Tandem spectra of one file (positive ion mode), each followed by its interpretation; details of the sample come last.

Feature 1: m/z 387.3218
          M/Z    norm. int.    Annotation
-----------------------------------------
      59.9351             4
      70.0656            28      C4H8N+
     111.0801             5     C7H11O+
     115.0867           100   C5H11N2O+
     116.0704            13   C5H10NO2+
     320.7213             6
     339.3686             7
     387.3270            11
Tentatively 3-hydroxyhexadecanoyl ornithine, CCCCCCCCCCCCCC(O)CC(=O)NC(CCCN)C(=O)O or a related isomer (C21H42N2O4, [M+H]+). Class: Carboxylic acids and derivatives. RT = 332 s.
Structure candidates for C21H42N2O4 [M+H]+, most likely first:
3-hydroxyhexadecanoyl ornithine, CCCCCCCCCCCCCC(O)CC(=O)NC(CCCN)C(=O)O (55%)
other (45%)

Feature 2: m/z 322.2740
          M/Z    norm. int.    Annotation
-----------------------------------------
      60.0448             3
      62.0605           100     C2H8NO+
      67.0547             8       C5H7+
      79.0546             4
      81.0701            10       C6H9+
      93.0699             5       C7H9+
      95.0855            10      C7H11+
     107.0856             5      C8H11+
     121.1012             5      C9H13+
     135.1166             5     C10H15+
     177.1637             4     C13H21+
     243.2103             4     C18H27+
     261.2220             6    C18H29O+
     305.2469             3
     322.2741            21 C20H36NO2+ (precursor)
Tentatively the lipid NAE 18:3 (C20H35NO2, [M+H]+). RT = 333 s

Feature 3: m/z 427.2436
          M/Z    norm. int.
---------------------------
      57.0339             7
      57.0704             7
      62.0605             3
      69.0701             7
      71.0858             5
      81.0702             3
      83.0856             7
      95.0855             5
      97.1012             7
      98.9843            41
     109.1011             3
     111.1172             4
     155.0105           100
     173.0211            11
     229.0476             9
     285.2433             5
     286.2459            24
Low-mass fragments fit 97.1012 C7H13+, 95.0855 C7H11+, 83.0856 C6H11+, 71.0858 C5H11+, 69.0701 C5H9+, 57.0704 C4H9+, 57.0339 C3H5O+. RT = 334 s

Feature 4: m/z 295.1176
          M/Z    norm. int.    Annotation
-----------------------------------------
      55.0547            28       C4H7+
      67.0546            64       C5H7+
      69.0702            42       C5H9+
      71.0858            19      C5H11+
      79.0544            42       C6H7+
      81.0700            80       C6H9+
      83.0492            24      C5H7O+
      83.0856            29      C6H11+
      91.0542            24       C7H7+
      93.0699            66       C7H9+
      95.0491            25      C6H7O+
      95.0855            58      C7H11+
      97.0648            19      C6H9O+
      97.1012            31      C7H13+
     105.0699            27       C8H9+
     107.0855            47      C8H11+
     109.1012            36      C8H13+
     111.0804            18     C7H11O+
     119.0856            28      C9H11+
     121.1012            38      C9H13+
     133.0648            43      C9H9O+
     133.1012            29     C10H13+
     135.1167            26     C10H15+
     139.1116            29     C9H15O+
     147.1168            27     C11H15+
     161.1324            22     C12H17+
     165.1275            19    C11H17O+
     277.2161           100
Best ion formula, uncertain: C15H19O6+. RT = 337 s

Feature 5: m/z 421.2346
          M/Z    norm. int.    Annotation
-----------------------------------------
      57.0340            26      C3H5O+
      57.0704            21       C4H9+
      69.0702            18       C5H9+
      71.0858            26      C5H11+
      81.0701            34       C6H9+
      83.0857            12      C6H11+
      85.1014            11      C6H13+
      95.0856            32      C7H11+
      97.1011            22      C7H13+
      98.9840            40      H4O4P+
     107.0854            13      C8H11+
     109.1015            25      C8H13+
     111.1171            10      C8H15+
     119.0856            14      C9H11+
     121.1011            13      C9H13+
     123.1168            16      C9H15+
     133.1012            12     C10H13+
     136.9999            88    C3H6O4P+
     149.0969            11    C10H13O+
     155.0104           100    C3H8O5P+
     159.1170            14     C12H15+
     187.1483            12     C14H19+
     193.0258            15   C6H10O5P+
     201.1638            17     C15H21+
     211.0366            20   C6H12O6P+
     243.2117            10
     285.2427            77   C17H33O3+
     421.2350            53 C20H38O7P+ (precursor)
Likely the lipid LPG 14:0 (C20H41O9P, [M+H-2H2O]+). RT = 338 s

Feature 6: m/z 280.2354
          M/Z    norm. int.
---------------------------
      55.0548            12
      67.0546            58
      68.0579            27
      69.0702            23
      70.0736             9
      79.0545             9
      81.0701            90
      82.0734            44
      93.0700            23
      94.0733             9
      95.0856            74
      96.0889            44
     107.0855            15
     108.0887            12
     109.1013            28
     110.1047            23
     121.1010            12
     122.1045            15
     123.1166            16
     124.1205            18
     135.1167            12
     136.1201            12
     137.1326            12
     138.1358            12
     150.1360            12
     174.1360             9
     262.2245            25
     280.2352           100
Composition C18H31O2+; not identified further. The selected precursor is its M+1 isotope peak. RT = 339 s

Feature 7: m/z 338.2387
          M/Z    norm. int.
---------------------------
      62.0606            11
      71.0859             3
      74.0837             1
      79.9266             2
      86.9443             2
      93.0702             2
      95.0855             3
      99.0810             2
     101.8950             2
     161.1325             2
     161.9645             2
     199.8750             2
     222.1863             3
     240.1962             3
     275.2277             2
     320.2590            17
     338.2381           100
Low-mass fragments fit 95.0855 C7H11+, 93.0702 C7H9+, 71.0859 C5H11+. RT = 339 s

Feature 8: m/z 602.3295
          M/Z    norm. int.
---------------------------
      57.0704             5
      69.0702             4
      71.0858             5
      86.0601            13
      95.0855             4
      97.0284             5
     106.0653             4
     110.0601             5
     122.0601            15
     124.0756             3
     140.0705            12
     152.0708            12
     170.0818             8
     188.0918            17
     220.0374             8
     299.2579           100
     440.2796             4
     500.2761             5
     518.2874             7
Tentative formulas, best first: C31H49NNaO9+, score 0.13. Low-mass fragments fit 152.0708 C8H10NO2+, 140.0705 C7H10NO2+, 122.0601 C7H8NO+, 97.0284 C5H5O2+, 86.0601 C4H8NO+, 71.0858 C5H11+. RT = 340 s

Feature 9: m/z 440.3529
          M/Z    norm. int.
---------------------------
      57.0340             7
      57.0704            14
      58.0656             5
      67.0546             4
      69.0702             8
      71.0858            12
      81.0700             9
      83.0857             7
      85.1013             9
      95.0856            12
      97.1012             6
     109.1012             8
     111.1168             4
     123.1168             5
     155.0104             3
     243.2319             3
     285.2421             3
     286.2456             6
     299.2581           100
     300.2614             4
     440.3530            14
Low-mass fragments fit 123.1168 C9H15+, 109.1012 C8H13+, 97.1012 C7H13+, 95.0856 C7H11+, 85.1013 C6H13+, 83.0857 C6H11+, 81.0700 C6H9+, 71.0858 C5H11+, 69.0702 C5H9+, 57.0704 C4H9+, 57.0340 C3H5O+. RT = 342 s

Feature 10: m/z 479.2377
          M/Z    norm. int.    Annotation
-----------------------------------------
      57.0342             4      C3H5O+
      57.0704            11       C4H9+
      71.0859            12      C5H11+
      81.0700             7       C6H9+
      85.1014             7      C6H13+
      95.0855             8      C7H11+
     109.1010             7      C8H13+
     176.9923            55  C3H7NaO5P+
     195.0029           100  C3H9NaO6P+
     269.0397             8 C6H15NaO8P+
     285.2424            72   C17H33O3+
     325.2341             5 C17H34NaO4+
     387.1894            15 C17H33NaO6P+
     461.2279             8 C20H39NaO8P+
     479.2377            67 C20H41NaO9P+ (precursor)
Tentatively the lipid LPG 14:0 (C20H41O9P, [M+Na]+). RT = 342 s

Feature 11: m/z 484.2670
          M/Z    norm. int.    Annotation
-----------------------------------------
      57.0704             9       C4H9+
      60.0449             7     C2H6NO+
      69.0701             5       C5H9+
      71.0859             7      C5H11+
      81.0700             6       C6H9+
      83.0856             5      C6H11+
      85.1012             5      C6H13+
      88.0394            53    C3H6NO2+
      95.0856             9      C7H11+
      97.1013             4
      98.9842             6      H4O4P+
     106.0499            29    C3H8NO3+
     109.1012             6      C8H13+
     111.1167             3
     123.1172             3
     155.0104            28    C3H8O5P+
     173.0209             4   C3H10O6P+
     299.2581           100   C18H35O3+
     312.2529             7  C18H34NO3+
     379.2246            11  C18H36O6P+
Tentatively the lipid LPS 15:0 (C21H42NO9P, [M+H]+). RT = 343 s

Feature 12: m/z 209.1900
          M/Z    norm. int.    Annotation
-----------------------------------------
      55.0548            32       C4H7+
      57.0339             9      C3H5O+
      57.0704            15       C4H9+
      67.0546            29       C5H7+
      69.0702            90       C5H9+
      71.0494             9      C4H7O+
      71.0858            10      C5H11+
      79.0544            12       C6H7+
      81.0700            49       C6H9+
      83.0856            41      C6H11+
      85.0648            12      C5H9O+
      93.0699            30       C7H9+
      95.0855            67      C7H11+
      97.0648            15      C6H9O+
      97.1012            34      C7H13+
      99.0805             9     C6H11O+
     107.0855            36      C8H11+
     109.1012            50      C8H13+
     111.0804            13     C7H11O+
     111.1168            20      C8H15+
     121.1011            44      C9H13+
     123.1167            16      C9H15+
     125.0962             9     C8H13O+
     135.1167            60     C10H15+
     137.1323             7     C10H17+
     149.1326            32     C11H17+
     191.1793            81     C14H23+
     209.1899           100 C14H25O+ (precursor)
Ion C14H25O+, likely [M+H-H2O]+ of C14H26O2; structure open. RT = 345 s

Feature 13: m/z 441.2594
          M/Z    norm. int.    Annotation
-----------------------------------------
      57.0340             7      C3H5O+
      57.0703             6       C4H9+
      69.0702             7       C5H9+
      71.0858             4
      83.0856             7      C6H11+
      97.1012             7      C7H13+
      98.9841            46      H4O4P+
     111.1168             3
     155.0103           100    C3H8O5P+
     173.0209            13   C3H10O6P+
     229.0471            10   C6H14O7P+
Tentatively the lipid LPG O-14:1 (C20H41O8P, [M+H]+). RT = 346 s

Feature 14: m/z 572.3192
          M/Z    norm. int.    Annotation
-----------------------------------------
      57.0703             6       C4H9+
      71.0859             8      C5H11+
      81.0698             5       C6H9+
      86.0601             6     C4H8NO+
      95.0854             5      C7H11+
     111.1170             3
     122.0600            21     C7H8NO+
     140.0703            19   C7H10NO2+
     158.0810            42   C7H12NO3+
     176.0918            17   C7H14NO4+
     220.0373            14
     276.0631             4
     294.0762             3
     299.2578           100   C18H35O3+
     299.2917             6
     500.2768            10
     518.2885             5
Best ion formula, uncertain: C30H47NNaO8+. This ion alone may not settle the call. RT = 347 s

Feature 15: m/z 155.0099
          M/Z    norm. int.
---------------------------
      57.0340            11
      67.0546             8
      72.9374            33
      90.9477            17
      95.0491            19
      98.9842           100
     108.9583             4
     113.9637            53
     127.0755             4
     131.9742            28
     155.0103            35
Composition C3H8O5P+; not identified further. Some main peaks are unassigned, so the spectrum may be mixed. RT = 349 s

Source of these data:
Source given for the study: environmental samples
Instrument: Q Exactive
Method: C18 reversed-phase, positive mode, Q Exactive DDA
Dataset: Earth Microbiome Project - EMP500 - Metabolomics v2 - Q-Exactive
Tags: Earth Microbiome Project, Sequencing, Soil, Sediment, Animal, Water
